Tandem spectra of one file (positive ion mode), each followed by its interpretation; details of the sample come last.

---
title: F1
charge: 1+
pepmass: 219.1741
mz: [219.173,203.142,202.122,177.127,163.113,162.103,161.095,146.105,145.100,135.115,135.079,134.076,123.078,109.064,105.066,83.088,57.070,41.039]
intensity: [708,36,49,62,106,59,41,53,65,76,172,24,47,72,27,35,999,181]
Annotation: Tentative composition C15H23O+. The call may need more than this one scan. Estimated probability 0.82. Observed at 15 s.
Annotated peaks: 41.039 C3H5+ | 57.070 C4H9+ | 109.064 C7H9O+ | 145.100 C11H13+ (C4H10O lost) | 161.095 C11H13O+ (C4H10 lost) | 163.113 C11H15O+ (C4H8 lost) | 177.127 C12H17O+ (C3H6 lost) | 219.173 precursor
Structure candidates for C15H22O [M+H]+, most likely first: 0.36 3,5-Di-tert-butylbenzaldehyde, CC(C)(C)c1cc(C=O)cc(C(C)(C)C)c1 | 0.64 something else

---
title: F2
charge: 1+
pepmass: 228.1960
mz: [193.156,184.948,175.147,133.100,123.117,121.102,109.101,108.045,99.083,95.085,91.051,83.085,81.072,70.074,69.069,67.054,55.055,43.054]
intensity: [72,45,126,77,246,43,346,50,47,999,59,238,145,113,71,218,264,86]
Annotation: Tentative composition C13H26NO2+. The call may need more than this one scan. Estimated probability 0.80. Observed at 48 s.
Annotated peaks: 43.054 C3H7+ | 67.054 C5H7+ | 83.085 C6H11+ | 95.085 C7H11+ | 109.101 C8H13+ | 121.102 C9H13+ | 123.117 C9H15+

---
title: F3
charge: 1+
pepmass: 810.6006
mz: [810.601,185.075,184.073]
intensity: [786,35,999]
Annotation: C46H85NO8P+; most likely C46H84NO8P as [M+H]+. No structure assigned. Likely class: Glycerophospholipids. Estimated probability 0.93. Observed at 67 s.
Annotated peaks: 184.073 C5H15NO4P+ | 810.601 precursor

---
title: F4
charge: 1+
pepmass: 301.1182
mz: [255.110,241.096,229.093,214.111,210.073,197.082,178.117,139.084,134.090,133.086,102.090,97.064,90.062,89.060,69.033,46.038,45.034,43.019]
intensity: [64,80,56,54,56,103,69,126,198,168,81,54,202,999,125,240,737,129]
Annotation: C16H17N2O4+; most likely C16H16N2O4 as [M+H]+. No structure assigned. Estimated probability 0.76. Observed at 88 s.
Annotated peaks: 45.034 C2H5O+ | 69.033 C4H5O+ | 97.064 C6H9O+ | 241.096 C14H13N2O2+ (C2H4O2 lost)

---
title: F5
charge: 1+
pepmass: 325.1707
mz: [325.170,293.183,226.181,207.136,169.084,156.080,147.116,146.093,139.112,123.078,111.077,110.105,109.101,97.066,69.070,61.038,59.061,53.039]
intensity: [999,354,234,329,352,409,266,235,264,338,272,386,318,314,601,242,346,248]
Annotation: Fragments with one fitting formula: 156.080 C11H10N+, 147.116 C11H15+, 109.101 C8H13+, 69.070 C5H9+, 53.039 C4H5+. Observed at 110 s.

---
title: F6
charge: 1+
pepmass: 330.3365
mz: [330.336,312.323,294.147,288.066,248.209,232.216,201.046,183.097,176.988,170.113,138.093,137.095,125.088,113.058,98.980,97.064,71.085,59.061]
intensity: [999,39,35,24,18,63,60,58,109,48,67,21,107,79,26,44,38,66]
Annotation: Tentative composition C20H44NO2+. Observed at 117 s.

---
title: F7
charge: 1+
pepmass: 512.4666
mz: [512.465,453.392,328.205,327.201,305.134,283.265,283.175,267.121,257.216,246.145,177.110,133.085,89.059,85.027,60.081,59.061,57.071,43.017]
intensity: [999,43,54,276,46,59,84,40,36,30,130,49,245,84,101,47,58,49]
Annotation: Tentative composition C31H62NO4+. Observed at 135 s.

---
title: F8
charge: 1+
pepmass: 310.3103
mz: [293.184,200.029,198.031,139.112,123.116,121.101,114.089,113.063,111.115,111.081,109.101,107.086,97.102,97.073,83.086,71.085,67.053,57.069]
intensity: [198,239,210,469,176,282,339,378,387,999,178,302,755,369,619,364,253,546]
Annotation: Tentatively the lipid FA 20:1 amide (C20H39NO, [M+H]+). Observed at 139 s.

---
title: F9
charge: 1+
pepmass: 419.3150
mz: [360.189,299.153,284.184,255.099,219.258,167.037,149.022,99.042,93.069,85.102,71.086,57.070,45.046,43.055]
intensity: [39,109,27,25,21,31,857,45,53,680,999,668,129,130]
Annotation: Tentative composition C26H43O4+. The call may need more than this one scan. Estimated probability 0.67. Observed at 139 s.
Annotated peaks: 43.055 C3H7+ | 57.070 C4H9+ | 71.086 C5H11+ | 85.102 C6H13+ | 93.069 C7H9+

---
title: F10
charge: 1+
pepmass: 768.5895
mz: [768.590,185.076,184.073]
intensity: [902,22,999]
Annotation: The ion is C44H83NO7P+. Likely class: Glycerophospholipids. Estimated probability 0.99. Observed at 172 s.
Annotated peaks: 184.073 C5H15NO4P+ | 768.590 precursor

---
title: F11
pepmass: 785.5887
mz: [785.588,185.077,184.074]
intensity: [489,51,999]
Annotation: Likely the lipid PC 36:3 (C44H82NO8P, [M+H]+). The selected precursor is its M+1 isotope peak. Estimated probability 0.85. Observed at 196 s.

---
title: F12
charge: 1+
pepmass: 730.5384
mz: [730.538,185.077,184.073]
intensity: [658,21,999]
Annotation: C40H77NO8P+; most likely C40H76NO8P as [M+H]+. No structure assigned. Likely class: Glycerophospholipids. Estimated probability 0.94. Observed at 214 s.
Annotated peaks: 184.073 C5H15NO4P+ | 730.538 precursor

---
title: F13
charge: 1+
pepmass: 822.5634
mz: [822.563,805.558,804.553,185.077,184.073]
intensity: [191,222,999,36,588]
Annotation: Likely the lipid PC 38:6;O (C46H80NO9P, [M+H]+). Estimated probability 0.81. Observed at 228 s.
Annotated peaks: 184.073 C5H15NO4P+ | 804.553 C46H79NO8P+ (H2O lost) | 822.563 precursor

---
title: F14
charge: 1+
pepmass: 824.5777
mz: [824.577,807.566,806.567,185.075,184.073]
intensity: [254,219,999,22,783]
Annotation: Likely the lipid PC 38:5;O (C46H82NO9P, [M+H]+). Estimated probability 0.88. Observed at 228 s.
Annotated peaks: 184.073 C5H15NO4P+ | 806.567 C46H81NO8P+ (H2O lost) | 824.577 precursor

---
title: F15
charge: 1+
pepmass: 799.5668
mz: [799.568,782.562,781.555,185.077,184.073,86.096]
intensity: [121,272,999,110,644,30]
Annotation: The ion is C44H81NO9P+. The selected precursor is its M+1 isotope peak. Observed at 234 s.

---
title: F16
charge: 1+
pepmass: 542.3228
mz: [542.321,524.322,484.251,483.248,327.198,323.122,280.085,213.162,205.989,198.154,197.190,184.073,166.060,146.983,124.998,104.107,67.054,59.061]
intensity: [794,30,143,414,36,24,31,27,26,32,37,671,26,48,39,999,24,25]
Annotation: Likely the lipid LPC 20:5 (C28H48NO7P, [M+H]+). Estimated probability 0.76. Observed at 300 s.
Annotated peaks: 104.107 C5H14NO+ | 146.983 C4H4O4P+ | 184.073 C5H15NO4P+ | 483.248 C25H40O7P+ (C3H9N lost) | 542.321 precursor

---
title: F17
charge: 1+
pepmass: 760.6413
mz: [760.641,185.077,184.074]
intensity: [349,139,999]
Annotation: [M+H]+ of SM 38:1;O2, C43H87N2O6P. The selected precursor is its M+1 isotope peak. Estimated probability 0.93. Observed at 319 s.

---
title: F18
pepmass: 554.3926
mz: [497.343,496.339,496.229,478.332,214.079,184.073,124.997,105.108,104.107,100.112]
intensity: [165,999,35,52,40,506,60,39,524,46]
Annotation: C26H57N3O7P+; most likely C26H53N2O7P as [M+NH4]+. No structure assigned. Estimated probability 0.71. Observed at 350 s.
Annotated peaks: 100.112 C6H14N+ | 104.107 C5H14NO+ | 184.073 C5H15NO4P+ | 496.339 C24H51NO7P+ (C2H6N2 lost)

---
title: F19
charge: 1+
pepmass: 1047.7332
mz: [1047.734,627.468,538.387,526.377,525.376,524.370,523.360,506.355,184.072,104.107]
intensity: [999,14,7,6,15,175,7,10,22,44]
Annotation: The ion is C52H109N2O14P2+. Observed at 352 s.

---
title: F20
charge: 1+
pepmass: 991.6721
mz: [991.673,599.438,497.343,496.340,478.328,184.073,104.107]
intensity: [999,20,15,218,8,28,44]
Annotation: Tentative composition C48H101N2O14P2+. Likely class: Glycerophospholipids. Estimated probability 0.82. Observed at 358 s.
Annotated peaks: 104.107 C5H14NO+ | 184.073 C5H15NO4P+ | 991.673 precursor

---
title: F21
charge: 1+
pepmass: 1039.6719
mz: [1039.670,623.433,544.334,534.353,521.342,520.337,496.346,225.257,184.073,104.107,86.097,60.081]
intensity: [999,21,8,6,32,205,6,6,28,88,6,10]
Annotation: Tentative composition C52H101N2O14P2+. Observed at 358 s.

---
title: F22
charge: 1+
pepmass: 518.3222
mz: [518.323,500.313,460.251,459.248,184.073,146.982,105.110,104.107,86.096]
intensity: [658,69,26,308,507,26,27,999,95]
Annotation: C26H49NO7P+; most likely C26H48NO7P as [M+H]+. No structure assigned. Likely class: Glycerophospholipids. Estimated probability 0.87. Observed at 361 s.
Annotated peaks: 86.096 C5H12N+ | 104.107 C5H14NO+ | 184.073 C5H15NO4P+ | 459.248 C23H40O7P+ (C3H9N lost) | 500.313 C26H47NO6P+ (H2O lost) | 518.323 precursor

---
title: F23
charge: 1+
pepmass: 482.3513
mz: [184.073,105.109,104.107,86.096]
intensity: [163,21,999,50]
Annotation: Fragments with one fitting formula: 104.107 C5H14NO+. Candidate ion formulas, none certain: C24H52NO6S+ (score 0.15, explains 88%). Observed at 365 s.

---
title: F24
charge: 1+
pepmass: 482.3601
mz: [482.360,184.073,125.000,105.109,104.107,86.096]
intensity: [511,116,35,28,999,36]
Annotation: Likely the lipid LPC O-16:0 (C24H52NO6P, [M+H]+). Estimated probability 0.84. Observed at 367 s.
Annotated peaks: 104.107 C5H14NO+ | 184.073 C5H15NO4P+ | 482.360 precursor

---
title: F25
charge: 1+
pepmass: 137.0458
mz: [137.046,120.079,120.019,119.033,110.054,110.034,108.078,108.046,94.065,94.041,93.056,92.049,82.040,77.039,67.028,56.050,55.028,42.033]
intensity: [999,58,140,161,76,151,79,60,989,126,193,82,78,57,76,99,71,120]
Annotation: Tentative composition C5H5N4O+. The call may need more than this one scan. Observed at 379 s.

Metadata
Species: Homo sapiens
Acquired on: 6545 Q-TOF LC/MS
Dose: 2 uL injection
Study: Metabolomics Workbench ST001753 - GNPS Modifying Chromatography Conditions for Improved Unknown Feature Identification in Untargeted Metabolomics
Keywords: GNPS
